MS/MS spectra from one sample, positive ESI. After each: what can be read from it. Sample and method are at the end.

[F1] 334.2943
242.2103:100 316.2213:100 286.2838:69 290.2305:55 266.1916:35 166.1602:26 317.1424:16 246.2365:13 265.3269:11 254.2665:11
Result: Tentative composition C18H40NO4+. A better scan would help confirm this. tR 308 s.

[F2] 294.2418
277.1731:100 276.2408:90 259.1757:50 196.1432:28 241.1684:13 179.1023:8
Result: Composition C18H32NO2+; not identified further. A better scan would help confirm this. Much of the strong signal is not assigned to this ion. tR 308 s.

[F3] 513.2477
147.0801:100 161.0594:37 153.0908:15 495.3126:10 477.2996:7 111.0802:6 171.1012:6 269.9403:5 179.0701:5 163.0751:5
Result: Ranked ion formulas (unconfirmed): C29H37O8+, score 0.27. By mass alone: 171.1012 C9H15O3+, 153.0908 C9H13O2+, 111.0802 C7H11O+. tR 309 s.

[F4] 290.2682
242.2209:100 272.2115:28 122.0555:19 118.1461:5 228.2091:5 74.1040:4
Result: Composition C16H36NO3+; not identified further. A better scan would help confirm this. Much of the strong signal is not assigned to this ion. tR 310 s.

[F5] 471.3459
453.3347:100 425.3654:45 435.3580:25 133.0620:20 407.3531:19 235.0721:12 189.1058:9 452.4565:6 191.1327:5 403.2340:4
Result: Tentative composition C30H47O4+. tR 311 s.

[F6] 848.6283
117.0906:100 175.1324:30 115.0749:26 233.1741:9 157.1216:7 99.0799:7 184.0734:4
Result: [M+NH4]+ of C42H86O15, probably CC(O)COC(C)COC(C)COC(C)COC(C)COC(C)COC(C)COC(C)COC(C)COC(C)COC(C)COC(C)COC(C)COC(C)CO. tR 315 s.
Ranked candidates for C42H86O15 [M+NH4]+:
CC(O)COC(C)COC(C)COC(C)COC(C)COC(C)COC(C)COC(C)COC(C)COC(C)COC(C)COC(C)COC(C)COC(C)CO 77%
something else 23%
Fragment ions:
99.0799 C6H11O+
115.0749 C6H11O2+
117.0906 C6H13O2+
157.1216 C9H17O2+
175.1324 C9H19O3+
233.1741 C12H25O4+

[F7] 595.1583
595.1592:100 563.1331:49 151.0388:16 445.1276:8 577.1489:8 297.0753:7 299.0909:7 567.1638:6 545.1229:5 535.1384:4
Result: Tentative composition C34H27O10+. tR 316 s.
Fragment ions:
151.0388 C8H7O3+
297.0753 C17H13O5+
299.0909 C17H15O5+
445.1276 C26H21O7+ (C8H6O3 lost)
535.1384 C32H23O8+ (C2H4O2 lost)
545.1229 C33H21O8+ (CH6O2 lost)
563.1331 C33H23O9+ (CH4O lost)
567.1638 C33H27O9+ (CO lost)
577.1489 C34H25O9+ (H2O lost)
595.1592 C34H27O10+ precursor

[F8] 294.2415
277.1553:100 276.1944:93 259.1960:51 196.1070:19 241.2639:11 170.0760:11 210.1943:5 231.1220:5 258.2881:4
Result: Composition C18H32NO2+; not identified further. A better scan would help confirm this. Much of the strong signal is not assigned to this ion. tR 319 s.

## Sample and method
Source given for the study: soil microbial community
MS platform: LTQ Orbitrap Velos Pro
Sample: material: arid grassland soil; treatment: rewetting with water to 19% gravimetric water; time: 20 min after wet-up; method: LC-MS/MS positive mode, reversed-phase lipidomics
Dataset: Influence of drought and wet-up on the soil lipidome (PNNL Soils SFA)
